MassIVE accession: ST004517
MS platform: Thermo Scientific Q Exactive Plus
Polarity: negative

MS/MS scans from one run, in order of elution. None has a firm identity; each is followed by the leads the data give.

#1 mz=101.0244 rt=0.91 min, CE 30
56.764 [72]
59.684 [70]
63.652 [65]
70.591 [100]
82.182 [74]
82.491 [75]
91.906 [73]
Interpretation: The ion is C4H5O3-. Another ion of the same compound would help confirm this. Some main peaks are unassigned, so the spectrum may be mixed.

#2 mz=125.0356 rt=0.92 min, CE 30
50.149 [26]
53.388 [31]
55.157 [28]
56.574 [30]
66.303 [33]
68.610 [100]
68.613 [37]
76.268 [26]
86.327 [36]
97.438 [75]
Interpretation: The ion is C5H5N2O2-. A better scan would help confirm this. Some main peaks are unassigned, so the spectrum may be mixed.

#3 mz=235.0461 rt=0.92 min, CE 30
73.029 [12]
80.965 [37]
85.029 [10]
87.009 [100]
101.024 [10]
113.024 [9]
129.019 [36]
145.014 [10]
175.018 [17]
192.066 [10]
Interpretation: No confident formula. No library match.

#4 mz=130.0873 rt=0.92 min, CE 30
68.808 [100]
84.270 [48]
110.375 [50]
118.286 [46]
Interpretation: The ion is C6H12NO2-. A better scan would help confirm this. Some main peaks are unassigned, so the spectrum may be mixed.

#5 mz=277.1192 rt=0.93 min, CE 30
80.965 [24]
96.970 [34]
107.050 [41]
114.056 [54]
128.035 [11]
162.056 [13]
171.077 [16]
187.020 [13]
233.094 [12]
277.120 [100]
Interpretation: [M-H]- of C14H18N2O4; a weak lead is tyrosyl-proline, NC(Cc1ccc(O)cc1)C(=O)N1CCCC1C(=O)O or something close to it. This spectrum alone may not be enough to confirm it. (p = 0.58) The spectrum may be mixed.
Fragment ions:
107.050 C7H7O- loss of C7H10N2O3
114.056 C5H8NO2- loss of C9H9NO2
128.035 C5H6NO3- loss of C9H11NO
162.056 C9H8NO2- loss of C5H9NO2
171.077 C7H11N2O3- loss of C7H6O
277.120 C14H17N2O4- precursor
Possible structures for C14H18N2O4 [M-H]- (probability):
tyrosyl-proline, NC(Cc1ccc(O)cc1)C(=O)N1CCCC1C(=O)O, p=58%
not listed, p=42%

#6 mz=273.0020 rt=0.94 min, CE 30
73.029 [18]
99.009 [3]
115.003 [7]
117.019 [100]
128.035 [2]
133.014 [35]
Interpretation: Ranked ion formulas (unconfirmed): C6H10O10P- 0.71. If right, neutral C6H11O10P, [M-H]-. If C6H10O10P-: fragments: 133.014 C4H5O5-, 117.019 C4H5O4-, 115.003 C4H3O4-, 73.029 C3H5O2-. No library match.

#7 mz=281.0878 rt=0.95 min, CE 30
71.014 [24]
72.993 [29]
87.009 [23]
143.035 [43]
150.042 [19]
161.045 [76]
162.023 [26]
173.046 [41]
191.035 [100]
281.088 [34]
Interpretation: Tentative composition C10H17O9-. (p = 0.89).
Fragment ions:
71.014 C3H3O2-
72.993 C2HO3-
87.009 C3H3O3- loss of C7H14O6
143.035 C6H7O4- loss of C4H10O5
161.045 C6H9O5- loss of C4H8O4
173.046 C7H9O5- loss of C3H8O4
191.035 C10H7O4- loss of H10O5
281.088 C10H17O9- precursor

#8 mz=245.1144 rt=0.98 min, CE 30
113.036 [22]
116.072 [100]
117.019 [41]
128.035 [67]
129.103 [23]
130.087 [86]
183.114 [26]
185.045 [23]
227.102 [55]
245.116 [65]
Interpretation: Neutral losses: C5H7NO3 to 116.072. No confident formula. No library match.

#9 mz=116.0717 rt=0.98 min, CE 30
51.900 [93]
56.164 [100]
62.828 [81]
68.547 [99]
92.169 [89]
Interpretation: The ion is C5H10NO2-. A better scan would help confirm this. Some main peaks are unassigned, so the spectrum may be mixed.

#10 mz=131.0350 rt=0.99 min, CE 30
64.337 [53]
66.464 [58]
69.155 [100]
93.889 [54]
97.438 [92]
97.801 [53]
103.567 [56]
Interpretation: The ion is C5H7O4-. A better scan would help confirm this. Some main peaks are unassigned, so the spectrum may be mixed.

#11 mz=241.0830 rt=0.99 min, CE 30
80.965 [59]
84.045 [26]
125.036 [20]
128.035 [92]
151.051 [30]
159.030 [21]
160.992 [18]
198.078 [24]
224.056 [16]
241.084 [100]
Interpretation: Tentative composition C10H13N2O5-. (p = 0.70).
Fragment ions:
84.045 C4H6NO- loss of C6H7NO4
125.036 C5H5N2O2- loss of C5H8O3
128.035 C5H6NO3- loss of C5H7NO2
151.051 C7H7N2O2- loss of C3H6O3
159.030 C6H7O5- loss of C4H6N2
198.078 C9H12NO4- loss of HNCO
224.056 C10H10NO5- loss of NH3
241.084 C10H13N2O5- precursor

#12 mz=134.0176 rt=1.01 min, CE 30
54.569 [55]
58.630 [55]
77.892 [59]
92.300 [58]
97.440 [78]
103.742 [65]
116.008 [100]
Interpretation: Tentative composition C4H5O5-. The selected precursor is its M+1 isotope peak.

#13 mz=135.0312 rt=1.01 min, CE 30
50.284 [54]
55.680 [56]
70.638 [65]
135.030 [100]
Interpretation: The ion is C5H3N4O-. A better scan would help confirm this. Some main peaks are unassigned, so the spectrum may be mixed.

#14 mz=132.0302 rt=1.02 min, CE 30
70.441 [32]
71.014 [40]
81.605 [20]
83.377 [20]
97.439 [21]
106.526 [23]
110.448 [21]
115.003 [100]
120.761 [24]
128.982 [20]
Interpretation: [M-H]- of C4H7NO4; a weak lead is Aspartic acid, NC(CC(=O)O)C(=O)O or something close to it. Some main peaks are unassigned, so the spectrum may be mixed.

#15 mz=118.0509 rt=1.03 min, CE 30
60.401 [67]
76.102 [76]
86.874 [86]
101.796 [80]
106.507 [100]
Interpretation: Tentative composition C4H8NO3-. A better scan would help confirm this. Some main peaks are unassigned, so the spectrum may be mixed. The spectrum may be mixed.

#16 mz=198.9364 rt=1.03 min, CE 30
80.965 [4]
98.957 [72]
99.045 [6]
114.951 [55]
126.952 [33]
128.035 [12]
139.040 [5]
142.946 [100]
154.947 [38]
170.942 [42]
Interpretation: Reads as inorganic or metal-containing ion. (p = 0.80)

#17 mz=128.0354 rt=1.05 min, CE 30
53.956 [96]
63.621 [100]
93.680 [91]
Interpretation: The ion is C5H6NO3-. A better scan would help confirm this. Some main peaks are unassigned, so the spectrum may be mixed.

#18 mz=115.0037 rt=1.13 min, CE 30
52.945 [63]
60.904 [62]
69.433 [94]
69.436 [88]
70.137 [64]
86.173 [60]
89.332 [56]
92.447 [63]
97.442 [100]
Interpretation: The ion is C4H3O4-. A better scan would help confirm this. Some main peaks are unassigned, so the spectrum may be mixed.

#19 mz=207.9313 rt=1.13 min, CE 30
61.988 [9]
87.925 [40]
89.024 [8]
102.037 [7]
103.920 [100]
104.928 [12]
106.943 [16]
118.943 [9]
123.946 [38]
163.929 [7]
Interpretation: Reads as inorganic or metal-containing ion. (p = 0.80)

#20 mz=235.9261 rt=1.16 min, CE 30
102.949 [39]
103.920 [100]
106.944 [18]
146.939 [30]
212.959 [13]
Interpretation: Reads as inorganic or metal-containing ion. (p = 0.65)

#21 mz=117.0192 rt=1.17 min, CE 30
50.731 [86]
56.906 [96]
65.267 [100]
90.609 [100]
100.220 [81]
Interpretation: The ion is C4H5O4-. A better scan would help confirm this. Some main peaks are unassigned, so the spectrum may be mixed.

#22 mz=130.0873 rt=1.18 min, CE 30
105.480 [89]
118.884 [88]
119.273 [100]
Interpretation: The ion is C6H12NO2-. A better scan would help confirm this. Some main peaks are unassigned, so the spectrum may be mixed.

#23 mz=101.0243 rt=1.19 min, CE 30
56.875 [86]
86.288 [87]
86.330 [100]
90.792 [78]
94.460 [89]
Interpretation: The ion is C4H5O3-. A better scan would help confirm this. Some main peaks are unassigned, so the spectrum may be mixed.

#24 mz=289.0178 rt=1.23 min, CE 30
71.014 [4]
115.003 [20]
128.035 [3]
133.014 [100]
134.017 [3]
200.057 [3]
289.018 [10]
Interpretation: Tentative composition C10H9O10-. (p = 0.56).
Fragment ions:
71.014 C3H3O2-
115.003 C4H3O4- loss of C6H6O6
133.014 C4H5O5- loss of C6H4O5
289.018 C10H9O10- precursor
Possible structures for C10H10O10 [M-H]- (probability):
O=CCC1(O)CC(=O)OC(C(=O)O)CC(=O)OOC1=O, p=10%
1,4,7,10,13-pentaoxacyclopentadecane-2,5,8,11,14-pentone, O=C1COC(=O)COC(=O)COC(=O)COC(=O)CO1, p=4%
not listed, p=86%

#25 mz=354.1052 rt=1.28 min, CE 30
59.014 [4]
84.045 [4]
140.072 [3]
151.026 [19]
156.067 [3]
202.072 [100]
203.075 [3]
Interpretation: Neutral losses: C8H13NO5 to 151.026. Ranked ion formulas (unconfirmed): C13H24NO6S2- 0.83. If right, neutral C13H25NO6S2, [M-H]-. If C13H24NO6S2-: main product ions: 151.026 C5H11OS2-, 84.045 C4H6NO-, 59.014 C2H3O2-. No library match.

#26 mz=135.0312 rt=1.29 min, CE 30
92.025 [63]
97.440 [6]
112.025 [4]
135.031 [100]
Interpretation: The ion is C5H3N4O-. A better scan would help confirm this. (p = 0.98).
Fragment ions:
92.025 C4H2N3- loss of HNCO
135.031 C5H3N4O- precursor

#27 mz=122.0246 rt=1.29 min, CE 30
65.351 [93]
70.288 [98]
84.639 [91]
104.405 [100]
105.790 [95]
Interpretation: Tentative composition C6H4NO2-. A better scan would help confirm this. Some main peaks are unassigned, so the spectrum may be mixed.

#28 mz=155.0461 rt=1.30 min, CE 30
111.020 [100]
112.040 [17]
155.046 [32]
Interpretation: C6H7N2O3-; most likely C6H8N2O3 as [M-H]-. No structure assigned. (p = 0.89).
Fragment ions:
111.020 C4H3N2O2- loss of C2H4O
112.040 C5H6NO2- loss of HNCO
155.046 C6H7N2O3- precursor

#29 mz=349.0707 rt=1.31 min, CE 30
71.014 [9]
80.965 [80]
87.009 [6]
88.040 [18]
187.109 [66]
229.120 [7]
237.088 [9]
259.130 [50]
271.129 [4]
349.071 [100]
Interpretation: No confident formula. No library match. The spectrum may be mixed.

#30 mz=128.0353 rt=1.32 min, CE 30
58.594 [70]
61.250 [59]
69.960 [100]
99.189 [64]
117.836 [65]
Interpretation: Tentative composition C5H6NO3-. Possibly formed in the source. Some main peaks are unassigned, so the spectrum may be mixed.

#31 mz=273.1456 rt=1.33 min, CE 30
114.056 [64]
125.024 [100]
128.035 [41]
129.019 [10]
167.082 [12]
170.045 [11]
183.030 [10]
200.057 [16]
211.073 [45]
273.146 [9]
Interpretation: Tentative composition C12H21N2O5-. (p = 0.59) The spectrum may be mixed.
Fragment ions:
114.056 C5H8NO2- loss of C7H13NO3
125.024 C6H5O3- loss of C6H16N2O2
128.035 C5H6NO3- loss of C7H15NO2
129.019 C5H5O4- loss of C7H16N2O
167.082 C8H11N2O2- loss of C4H10O3
170.045 C7H8NO4- loss of C5H13NO
200.057 C8H10NO5- loss of C4H11N
211.073 C9H11N2O4- loss of C3H10O
273.146 C12H21N2O5- precursor

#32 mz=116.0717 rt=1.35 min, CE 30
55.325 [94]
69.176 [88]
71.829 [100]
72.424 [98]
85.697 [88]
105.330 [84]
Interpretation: The ion is C5H10NO2-. A better scan would help confirm this. Some main peaks are unassigned, so the spectrum may be mixed.

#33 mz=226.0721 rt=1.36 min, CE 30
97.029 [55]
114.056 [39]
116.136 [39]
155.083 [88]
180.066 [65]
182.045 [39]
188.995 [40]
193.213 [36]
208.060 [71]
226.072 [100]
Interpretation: Tentative composition C10H12NO5-.

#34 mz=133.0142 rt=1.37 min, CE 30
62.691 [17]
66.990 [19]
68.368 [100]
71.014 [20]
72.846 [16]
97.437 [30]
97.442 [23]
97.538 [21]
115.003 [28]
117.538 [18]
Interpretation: The ion is C4H5O5-. Possibly formed in the source. Some main peaks are unassigned, so the spectrum may be mixed.
